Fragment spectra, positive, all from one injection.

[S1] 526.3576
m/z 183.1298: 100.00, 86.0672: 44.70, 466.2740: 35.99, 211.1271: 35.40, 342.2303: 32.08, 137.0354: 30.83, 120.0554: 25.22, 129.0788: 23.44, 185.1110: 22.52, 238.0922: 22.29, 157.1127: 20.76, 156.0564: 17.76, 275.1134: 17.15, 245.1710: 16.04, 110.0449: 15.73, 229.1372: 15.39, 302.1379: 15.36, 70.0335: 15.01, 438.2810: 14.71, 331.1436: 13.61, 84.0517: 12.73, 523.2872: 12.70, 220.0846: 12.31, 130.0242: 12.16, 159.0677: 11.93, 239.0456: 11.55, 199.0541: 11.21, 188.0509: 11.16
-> Small ions: 120.0554 C6H6N3+. Observed at 197 s.

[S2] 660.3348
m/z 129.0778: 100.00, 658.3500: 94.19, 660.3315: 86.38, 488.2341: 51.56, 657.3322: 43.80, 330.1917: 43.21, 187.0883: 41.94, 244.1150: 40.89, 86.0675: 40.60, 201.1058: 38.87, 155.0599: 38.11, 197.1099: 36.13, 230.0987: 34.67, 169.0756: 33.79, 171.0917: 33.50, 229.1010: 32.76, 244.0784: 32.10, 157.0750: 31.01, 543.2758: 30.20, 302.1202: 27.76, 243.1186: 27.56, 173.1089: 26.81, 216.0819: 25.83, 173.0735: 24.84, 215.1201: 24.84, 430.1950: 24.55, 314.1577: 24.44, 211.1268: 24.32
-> Small ions: 171.0917 C11H11N2+. Observed at 148 s.

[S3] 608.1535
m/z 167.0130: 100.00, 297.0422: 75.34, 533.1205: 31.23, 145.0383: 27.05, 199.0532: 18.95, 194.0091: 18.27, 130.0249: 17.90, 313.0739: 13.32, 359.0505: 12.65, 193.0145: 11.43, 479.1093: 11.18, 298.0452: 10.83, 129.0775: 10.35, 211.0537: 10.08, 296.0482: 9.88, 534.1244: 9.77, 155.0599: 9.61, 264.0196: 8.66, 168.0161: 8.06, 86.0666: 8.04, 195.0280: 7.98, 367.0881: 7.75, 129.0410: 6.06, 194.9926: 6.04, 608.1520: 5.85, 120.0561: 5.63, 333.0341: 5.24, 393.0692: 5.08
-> Losses from the precursor: C2H5NO2 to 533.1205, C5H7NO3 to 479.1093. Observed at 194 s.

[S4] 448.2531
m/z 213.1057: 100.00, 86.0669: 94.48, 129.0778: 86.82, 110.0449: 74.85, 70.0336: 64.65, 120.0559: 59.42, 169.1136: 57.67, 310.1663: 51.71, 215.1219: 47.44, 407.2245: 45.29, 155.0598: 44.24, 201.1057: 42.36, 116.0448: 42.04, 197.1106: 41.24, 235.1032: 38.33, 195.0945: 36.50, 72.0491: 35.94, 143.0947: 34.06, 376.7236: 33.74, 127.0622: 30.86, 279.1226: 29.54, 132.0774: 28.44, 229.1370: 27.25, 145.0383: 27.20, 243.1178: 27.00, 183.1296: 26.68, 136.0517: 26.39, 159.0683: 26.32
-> No confident match or formula. Observed at 162 s.

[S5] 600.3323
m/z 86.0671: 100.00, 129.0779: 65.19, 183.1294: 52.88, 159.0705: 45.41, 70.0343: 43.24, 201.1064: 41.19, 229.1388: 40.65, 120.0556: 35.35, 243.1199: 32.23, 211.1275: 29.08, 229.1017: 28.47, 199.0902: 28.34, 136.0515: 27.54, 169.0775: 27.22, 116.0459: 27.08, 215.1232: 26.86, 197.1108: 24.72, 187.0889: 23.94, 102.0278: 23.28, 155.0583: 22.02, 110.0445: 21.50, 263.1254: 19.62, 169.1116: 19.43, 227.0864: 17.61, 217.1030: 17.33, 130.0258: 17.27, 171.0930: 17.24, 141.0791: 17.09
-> Small ions: 120.0556 C6H6N3+. Observed at 181 s.

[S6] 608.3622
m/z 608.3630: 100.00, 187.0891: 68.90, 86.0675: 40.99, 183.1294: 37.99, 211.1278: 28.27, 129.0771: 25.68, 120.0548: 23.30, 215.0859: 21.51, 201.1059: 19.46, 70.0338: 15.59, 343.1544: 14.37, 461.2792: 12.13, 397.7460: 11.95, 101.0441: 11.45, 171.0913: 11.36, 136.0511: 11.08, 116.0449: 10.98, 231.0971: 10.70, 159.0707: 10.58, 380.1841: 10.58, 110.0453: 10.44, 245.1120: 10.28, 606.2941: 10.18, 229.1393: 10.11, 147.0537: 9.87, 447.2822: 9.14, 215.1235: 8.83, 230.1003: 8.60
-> Small ions: 171.0913 C11H11N2+, 120.0548 C6H6N3+. Observed at 187 s.

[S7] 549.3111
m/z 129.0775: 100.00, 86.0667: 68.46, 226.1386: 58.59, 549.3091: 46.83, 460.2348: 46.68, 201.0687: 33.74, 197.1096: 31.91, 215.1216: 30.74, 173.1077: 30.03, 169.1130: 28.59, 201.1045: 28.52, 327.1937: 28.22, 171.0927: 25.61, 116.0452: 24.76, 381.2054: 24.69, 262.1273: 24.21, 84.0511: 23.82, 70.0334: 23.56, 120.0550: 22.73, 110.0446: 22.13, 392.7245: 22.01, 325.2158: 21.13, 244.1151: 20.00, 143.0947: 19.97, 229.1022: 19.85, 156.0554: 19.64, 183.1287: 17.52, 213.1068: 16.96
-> Small ions: 156.0554 C9H6N3+, 120.0550 C6H6N3+. Observed at 164 s.

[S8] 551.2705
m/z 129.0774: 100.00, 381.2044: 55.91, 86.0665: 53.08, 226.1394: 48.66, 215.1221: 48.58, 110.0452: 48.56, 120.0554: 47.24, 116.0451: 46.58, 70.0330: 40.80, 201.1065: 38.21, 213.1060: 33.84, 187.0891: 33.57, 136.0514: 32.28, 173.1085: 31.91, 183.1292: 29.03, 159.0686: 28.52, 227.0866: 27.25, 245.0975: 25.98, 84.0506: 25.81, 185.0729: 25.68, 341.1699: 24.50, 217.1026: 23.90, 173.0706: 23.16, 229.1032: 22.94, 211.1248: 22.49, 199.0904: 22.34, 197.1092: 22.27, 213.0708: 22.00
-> Small ions: 120.0554 C6H6N3+. Observed at 153 s.

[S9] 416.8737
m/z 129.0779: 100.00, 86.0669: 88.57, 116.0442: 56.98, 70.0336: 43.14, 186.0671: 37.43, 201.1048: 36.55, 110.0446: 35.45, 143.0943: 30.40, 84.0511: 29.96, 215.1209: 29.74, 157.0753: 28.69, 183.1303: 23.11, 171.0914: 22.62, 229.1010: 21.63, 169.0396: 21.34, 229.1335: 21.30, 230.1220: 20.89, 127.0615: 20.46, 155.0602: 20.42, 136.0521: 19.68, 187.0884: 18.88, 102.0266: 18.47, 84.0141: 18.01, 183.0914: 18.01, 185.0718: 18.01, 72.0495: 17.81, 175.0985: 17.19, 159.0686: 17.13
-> Small ions: 171.0914 C11H11N2+, 157.0753 C10H9N2+. Observed at 142 s.

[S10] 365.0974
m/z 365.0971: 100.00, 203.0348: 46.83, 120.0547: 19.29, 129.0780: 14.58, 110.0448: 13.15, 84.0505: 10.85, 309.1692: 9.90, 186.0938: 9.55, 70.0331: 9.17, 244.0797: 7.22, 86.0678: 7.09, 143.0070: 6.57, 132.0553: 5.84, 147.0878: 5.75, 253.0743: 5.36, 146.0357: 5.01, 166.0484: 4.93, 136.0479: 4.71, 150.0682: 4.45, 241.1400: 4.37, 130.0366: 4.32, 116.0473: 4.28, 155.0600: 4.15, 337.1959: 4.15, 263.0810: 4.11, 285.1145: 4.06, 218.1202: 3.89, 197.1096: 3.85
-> Small ions: 132.0553 C7H6N3+. Observed at 105 s.

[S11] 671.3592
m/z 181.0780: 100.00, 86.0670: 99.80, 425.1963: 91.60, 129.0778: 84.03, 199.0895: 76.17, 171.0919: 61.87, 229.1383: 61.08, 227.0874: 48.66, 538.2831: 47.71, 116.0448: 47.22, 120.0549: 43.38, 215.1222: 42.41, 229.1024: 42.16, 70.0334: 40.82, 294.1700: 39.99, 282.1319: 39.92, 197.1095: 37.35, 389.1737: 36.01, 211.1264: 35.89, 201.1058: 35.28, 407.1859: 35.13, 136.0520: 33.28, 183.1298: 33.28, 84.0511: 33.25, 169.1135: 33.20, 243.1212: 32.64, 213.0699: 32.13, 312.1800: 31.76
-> Small ions: 171.0919 C11H11N2+, 120.0549 C6H6N3+. Observed at 174 s.

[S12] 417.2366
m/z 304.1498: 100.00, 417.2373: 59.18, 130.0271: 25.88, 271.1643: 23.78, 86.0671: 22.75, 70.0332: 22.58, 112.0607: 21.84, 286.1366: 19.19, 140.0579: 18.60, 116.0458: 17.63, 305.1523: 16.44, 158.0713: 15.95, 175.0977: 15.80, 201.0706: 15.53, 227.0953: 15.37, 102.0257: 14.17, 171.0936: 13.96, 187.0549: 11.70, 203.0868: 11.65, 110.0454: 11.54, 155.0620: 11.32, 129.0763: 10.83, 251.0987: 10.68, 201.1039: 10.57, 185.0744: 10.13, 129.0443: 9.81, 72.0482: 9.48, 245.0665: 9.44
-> Small ions: 158.0713 C9H8N3+, 129.0443 C8H5N2+. Observed at 98 s.

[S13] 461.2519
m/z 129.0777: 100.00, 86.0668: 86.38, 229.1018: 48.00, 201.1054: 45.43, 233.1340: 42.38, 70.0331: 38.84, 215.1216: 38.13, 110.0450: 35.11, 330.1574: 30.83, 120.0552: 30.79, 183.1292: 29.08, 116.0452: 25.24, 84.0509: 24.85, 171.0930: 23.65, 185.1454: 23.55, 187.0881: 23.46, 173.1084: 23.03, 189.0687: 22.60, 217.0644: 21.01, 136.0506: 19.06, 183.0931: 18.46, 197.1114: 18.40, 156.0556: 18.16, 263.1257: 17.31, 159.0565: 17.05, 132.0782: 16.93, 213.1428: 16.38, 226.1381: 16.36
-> Small ions: 156.0556 C9H6N3+, 120.0552 C6H6N3+. Observed at 156 s.

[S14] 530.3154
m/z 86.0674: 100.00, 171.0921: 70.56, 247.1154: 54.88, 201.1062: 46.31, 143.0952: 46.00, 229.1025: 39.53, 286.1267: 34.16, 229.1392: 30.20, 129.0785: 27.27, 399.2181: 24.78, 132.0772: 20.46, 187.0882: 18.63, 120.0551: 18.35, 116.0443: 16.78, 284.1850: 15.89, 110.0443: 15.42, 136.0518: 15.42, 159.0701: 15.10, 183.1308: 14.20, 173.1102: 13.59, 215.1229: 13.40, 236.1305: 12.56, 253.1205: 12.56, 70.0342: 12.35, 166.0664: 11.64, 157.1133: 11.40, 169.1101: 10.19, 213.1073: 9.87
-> Small ions: 171.0921 C11H11N2+, 120.0551 C6H6N3+. Observed at 190 s.

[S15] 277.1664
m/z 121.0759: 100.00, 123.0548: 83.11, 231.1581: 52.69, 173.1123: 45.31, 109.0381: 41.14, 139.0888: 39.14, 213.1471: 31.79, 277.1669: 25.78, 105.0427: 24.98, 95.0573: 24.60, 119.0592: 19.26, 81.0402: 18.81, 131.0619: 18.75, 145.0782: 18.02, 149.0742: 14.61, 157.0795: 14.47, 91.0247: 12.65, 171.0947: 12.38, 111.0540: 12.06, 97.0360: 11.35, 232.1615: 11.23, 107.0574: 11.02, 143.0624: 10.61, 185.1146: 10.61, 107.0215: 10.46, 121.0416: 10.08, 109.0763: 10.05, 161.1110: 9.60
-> Small ions: 121.0759 C7H9N2+, 109.0763 C6H9N2+. Observed at 208 s.

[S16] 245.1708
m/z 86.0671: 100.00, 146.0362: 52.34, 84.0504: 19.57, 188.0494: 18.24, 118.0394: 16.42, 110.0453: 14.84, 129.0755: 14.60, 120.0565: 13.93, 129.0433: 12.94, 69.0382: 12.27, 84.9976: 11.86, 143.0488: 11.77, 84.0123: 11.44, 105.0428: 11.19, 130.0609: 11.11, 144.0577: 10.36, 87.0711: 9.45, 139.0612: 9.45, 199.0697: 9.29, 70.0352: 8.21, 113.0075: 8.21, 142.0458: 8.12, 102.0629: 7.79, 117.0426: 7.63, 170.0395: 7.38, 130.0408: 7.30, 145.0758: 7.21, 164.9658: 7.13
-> No confident match or formula. Observed at 78 s.

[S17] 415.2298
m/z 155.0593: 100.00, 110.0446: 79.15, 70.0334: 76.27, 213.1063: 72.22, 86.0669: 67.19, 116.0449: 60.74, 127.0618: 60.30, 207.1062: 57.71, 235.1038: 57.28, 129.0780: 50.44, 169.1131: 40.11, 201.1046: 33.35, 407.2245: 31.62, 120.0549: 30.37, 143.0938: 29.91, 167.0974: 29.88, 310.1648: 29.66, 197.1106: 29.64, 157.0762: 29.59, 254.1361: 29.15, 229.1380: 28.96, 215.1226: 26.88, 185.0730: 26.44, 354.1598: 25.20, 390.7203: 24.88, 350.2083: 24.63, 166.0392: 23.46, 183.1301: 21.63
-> Small ions: 157.0762 C10H9N2+, 120.0549 C6H6N3+. Observed at 156 s.

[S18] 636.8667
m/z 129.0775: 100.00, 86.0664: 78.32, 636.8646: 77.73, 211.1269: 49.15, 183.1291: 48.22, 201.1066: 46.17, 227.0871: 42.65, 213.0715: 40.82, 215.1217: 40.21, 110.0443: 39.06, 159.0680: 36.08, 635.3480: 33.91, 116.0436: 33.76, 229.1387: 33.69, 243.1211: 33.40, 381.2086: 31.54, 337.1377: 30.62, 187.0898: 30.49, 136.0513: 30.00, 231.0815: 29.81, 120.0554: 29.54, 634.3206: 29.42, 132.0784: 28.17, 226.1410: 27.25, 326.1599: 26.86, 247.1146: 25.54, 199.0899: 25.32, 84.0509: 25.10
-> Small ions: 120.0554 C6H6N3+. Observed at 169 s.

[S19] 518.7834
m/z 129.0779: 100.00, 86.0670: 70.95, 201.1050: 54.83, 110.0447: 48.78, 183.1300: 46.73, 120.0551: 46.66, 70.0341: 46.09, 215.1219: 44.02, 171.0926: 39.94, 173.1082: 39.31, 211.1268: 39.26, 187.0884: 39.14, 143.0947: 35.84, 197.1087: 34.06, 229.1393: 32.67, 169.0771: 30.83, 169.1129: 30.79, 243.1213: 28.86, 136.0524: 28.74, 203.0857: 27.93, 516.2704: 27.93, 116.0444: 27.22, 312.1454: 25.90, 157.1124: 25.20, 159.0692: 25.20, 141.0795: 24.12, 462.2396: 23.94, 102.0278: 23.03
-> Small ions: 120.0551 C6H6N3+. Observed at 161 s.

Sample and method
Source: Cortinarius collinitus
Mass spectrometer: impact HD
Setting: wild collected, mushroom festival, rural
Material: mushroom fruiting body tissue
Extract: methanol
Dataset: Mount Pisgah Mushrooms 2019 Samples
